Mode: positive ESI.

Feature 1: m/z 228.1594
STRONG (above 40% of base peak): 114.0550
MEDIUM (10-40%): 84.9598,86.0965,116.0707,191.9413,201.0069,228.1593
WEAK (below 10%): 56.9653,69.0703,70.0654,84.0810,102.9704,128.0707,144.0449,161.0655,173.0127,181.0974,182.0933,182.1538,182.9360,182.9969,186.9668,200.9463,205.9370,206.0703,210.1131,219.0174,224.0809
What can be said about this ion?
Main product ions: 182.1538 C11H20NO+, 128.0707 C6H10NO2+, 116.0707 C5H10NO2+, 114.0550 C5H8NO2+, 86.0965 C5H12N+, 70.0654 C4H8N+. C12H22NO3+; most likely C12H21NO3 as [M+H]+. No structure assigned. RT 2.0 min.

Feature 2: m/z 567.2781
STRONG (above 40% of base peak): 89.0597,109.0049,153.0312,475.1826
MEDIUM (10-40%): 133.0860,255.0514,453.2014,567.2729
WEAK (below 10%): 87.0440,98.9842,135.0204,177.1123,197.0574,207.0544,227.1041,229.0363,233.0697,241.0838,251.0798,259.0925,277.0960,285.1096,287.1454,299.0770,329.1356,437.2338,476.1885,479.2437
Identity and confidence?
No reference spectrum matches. No confident formula. By mass alone: 89.0597 C4H9O2+, 87.0440 C4H7O2+. RT 2.6 min.

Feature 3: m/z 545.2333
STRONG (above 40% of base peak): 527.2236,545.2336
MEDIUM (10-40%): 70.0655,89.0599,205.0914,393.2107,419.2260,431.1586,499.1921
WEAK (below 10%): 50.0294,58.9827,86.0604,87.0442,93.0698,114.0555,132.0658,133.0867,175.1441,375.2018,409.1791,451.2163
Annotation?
C23H34N6NaO8+; most likely C23H34N6O8 as [M+Na]+. No structure assigned. Class: Polypeptides. This ion alone may not settle the call. RT 2.4 min.

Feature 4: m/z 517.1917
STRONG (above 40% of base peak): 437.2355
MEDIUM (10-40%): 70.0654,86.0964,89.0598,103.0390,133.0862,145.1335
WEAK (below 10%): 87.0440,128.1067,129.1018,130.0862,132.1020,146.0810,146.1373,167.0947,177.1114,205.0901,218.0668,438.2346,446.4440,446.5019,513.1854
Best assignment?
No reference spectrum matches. No confident formula. Neutral losses: SO3 to 437.2355. By mass alone: 103.0390 C4H7O3+, 89.0598 C4H9O2+, 86.0964 C5H12N+. RT 2.4 min.

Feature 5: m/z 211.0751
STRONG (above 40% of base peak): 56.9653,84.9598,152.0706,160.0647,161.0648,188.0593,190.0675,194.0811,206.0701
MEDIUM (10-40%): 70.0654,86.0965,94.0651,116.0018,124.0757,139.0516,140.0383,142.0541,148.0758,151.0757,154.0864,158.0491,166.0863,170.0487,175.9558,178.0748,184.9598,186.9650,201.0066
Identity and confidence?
Reads as calcium adduct ion (CaC8H15N2O2+). RT 2.1 min.

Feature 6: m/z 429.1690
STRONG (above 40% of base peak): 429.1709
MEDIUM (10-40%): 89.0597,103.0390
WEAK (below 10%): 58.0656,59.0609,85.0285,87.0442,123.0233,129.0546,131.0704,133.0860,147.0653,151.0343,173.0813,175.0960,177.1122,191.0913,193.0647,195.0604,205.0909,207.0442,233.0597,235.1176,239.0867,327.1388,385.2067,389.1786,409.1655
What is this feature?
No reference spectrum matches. No confident formula. By mass alone: 103.0390 C4H7O3+, 89.0597 C4H9O2+, 87.0442 C4H7O2+. RT 2.4 min.

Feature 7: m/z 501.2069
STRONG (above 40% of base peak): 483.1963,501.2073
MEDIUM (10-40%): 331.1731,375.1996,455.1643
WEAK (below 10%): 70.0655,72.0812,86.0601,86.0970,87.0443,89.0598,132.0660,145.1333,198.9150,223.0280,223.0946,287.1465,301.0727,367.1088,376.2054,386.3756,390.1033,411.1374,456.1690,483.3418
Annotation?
C18H39NaO12P+; most likely C18H39O12P as [M+Na]+. No structure assigned. This ion alone may not settle the call. RT 2.3 min.

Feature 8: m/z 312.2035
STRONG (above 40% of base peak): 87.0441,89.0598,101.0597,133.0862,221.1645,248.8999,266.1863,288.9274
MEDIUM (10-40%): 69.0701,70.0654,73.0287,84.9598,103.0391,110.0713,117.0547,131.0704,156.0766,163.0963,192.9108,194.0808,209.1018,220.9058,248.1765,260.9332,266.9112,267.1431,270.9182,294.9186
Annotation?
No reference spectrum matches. No confident formula. By mass alone: 101.0597 C5H9O2+, 89.0598 C4H9O2+, 87.0441 C4H7O2+. RT 1.9 min.

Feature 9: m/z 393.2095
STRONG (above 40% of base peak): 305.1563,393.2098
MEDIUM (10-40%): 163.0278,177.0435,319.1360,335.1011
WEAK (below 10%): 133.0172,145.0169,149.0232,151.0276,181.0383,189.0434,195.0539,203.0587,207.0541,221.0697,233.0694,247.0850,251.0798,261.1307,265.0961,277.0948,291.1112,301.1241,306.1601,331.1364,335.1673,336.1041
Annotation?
Reads as calcium adduct ion (CaC16H37N2O4S+). RT 2.3 min.

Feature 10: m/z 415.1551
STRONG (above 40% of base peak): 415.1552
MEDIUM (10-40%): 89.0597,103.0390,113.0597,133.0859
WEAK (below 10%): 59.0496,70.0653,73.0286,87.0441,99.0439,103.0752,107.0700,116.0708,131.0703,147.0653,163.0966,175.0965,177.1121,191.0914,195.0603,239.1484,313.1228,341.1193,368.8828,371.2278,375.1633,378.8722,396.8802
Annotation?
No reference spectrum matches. No confident formula. By mass alone: 113.0597 C6H9O2+, 103.0390 C4H7O3+, 89.0597 C4H9O2+. RT 2.4 min.

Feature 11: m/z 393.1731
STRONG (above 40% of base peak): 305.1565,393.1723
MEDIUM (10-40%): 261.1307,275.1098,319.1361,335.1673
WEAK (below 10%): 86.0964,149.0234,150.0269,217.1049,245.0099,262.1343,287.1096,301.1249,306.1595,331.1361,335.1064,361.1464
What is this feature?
Fragments: 319.1361 C12H24NaO8+, 305.1565 C12H26NaO7+, 275.1098 C10H20NaO7+, 261.1307 C10H22NaO6+. Best ion formula, uncertain: C15H30NaO10+. RT 2.3 min.

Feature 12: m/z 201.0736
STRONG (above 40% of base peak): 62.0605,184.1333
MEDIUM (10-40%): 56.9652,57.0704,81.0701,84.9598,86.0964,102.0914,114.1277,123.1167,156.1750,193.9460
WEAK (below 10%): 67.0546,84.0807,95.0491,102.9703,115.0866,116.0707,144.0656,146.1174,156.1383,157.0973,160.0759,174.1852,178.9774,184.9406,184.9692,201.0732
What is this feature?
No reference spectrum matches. No confident formula. By mass alone: 144.0656 C6H10NO3+, 62.0605 C2H8NO+, 57.0704 C4H9+. RT 1.9 min.

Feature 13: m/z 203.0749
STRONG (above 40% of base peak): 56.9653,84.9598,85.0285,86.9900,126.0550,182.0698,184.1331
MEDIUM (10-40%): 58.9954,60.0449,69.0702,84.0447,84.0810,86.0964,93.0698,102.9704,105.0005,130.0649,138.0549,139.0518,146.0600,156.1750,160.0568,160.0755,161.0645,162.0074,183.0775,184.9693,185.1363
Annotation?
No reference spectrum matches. No confident formula. Neutral losses: C2H2O to 161.0645. By mass alone: 130.0649 C9H8N+, 85.0285 C4H5O2+, 69.0702 C5H9+. RT 2.7 min.

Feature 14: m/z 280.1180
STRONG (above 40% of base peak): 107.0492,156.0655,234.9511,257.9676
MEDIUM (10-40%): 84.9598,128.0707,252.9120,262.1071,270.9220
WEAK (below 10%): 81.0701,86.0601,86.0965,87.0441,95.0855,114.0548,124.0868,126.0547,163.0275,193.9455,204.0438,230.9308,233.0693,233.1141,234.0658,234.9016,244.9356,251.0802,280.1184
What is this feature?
Best ion formula, uncertain: C14H18NO5+. RT 2.0 min.

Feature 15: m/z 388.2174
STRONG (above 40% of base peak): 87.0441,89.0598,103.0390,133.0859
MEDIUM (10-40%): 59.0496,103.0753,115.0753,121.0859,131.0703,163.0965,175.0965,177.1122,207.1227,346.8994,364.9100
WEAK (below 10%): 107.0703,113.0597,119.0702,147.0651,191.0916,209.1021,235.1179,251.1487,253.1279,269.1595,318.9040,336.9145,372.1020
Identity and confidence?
Main product ions: 103.0390 C4H7O3+, 89.0598 C4H9O2+, 87.0441 C4H7O2+. Best ion formula, uncertain: C15H34NO10+. RT 2.3 min.
Chance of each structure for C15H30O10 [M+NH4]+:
O=C(O)OCCOCCOCCOCCOCCOCCOCCO, p=11%
not listed, p=89%

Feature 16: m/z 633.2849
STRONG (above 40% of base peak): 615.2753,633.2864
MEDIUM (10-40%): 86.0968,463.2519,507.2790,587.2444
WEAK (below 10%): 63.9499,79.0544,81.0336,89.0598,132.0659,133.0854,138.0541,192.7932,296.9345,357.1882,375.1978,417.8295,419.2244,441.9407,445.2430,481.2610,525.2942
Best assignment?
Best ion formula, uncertain: C27H42N6NaO10+. This ion alone may not settle the call. RT 2.7 min.

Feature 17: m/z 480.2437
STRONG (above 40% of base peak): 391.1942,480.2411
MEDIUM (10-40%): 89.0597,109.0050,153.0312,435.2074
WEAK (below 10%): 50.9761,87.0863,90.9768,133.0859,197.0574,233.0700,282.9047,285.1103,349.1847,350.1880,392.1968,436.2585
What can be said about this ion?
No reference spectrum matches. No confident formula. By mass alone: 89.0597 C4H9O2+. RT 2.0 min.

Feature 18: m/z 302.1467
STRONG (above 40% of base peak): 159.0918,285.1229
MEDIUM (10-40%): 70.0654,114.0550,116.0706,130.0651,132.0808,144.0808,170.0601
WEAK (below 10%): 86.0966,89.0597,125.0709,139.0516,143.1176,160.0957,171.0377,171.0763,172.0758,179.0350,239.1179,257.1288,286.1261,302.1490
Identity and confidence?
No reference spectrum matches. No confident formula. By mass alone: 159.0918 C10H11N2+, 132.0808 C9H10N+, 114.0550 C5H8NO2+. RT 2.6 min.

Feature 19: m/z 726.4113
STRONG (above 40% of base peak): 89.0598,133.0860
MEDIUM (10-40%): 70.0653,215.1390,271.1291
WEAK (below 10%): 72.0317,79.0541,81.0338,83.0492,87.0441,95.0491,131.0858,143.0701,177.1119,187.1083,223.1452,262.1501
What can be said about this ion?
Best ion formula, uncertain: C30H64NO18+. Class: Organooxygen compounds. A better scan would help confirm this. RT 2.8 min.

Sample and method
Organism: Homo sapiens
Instrument: Q Exactive
Study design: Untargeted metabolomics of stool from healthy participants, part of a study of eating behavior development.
This injection: clinical group: healthy; extract: ethanol-water (9:1); material: stool; method: C18 RP-UHPLC, Q Exactive, positive mode
Dataset: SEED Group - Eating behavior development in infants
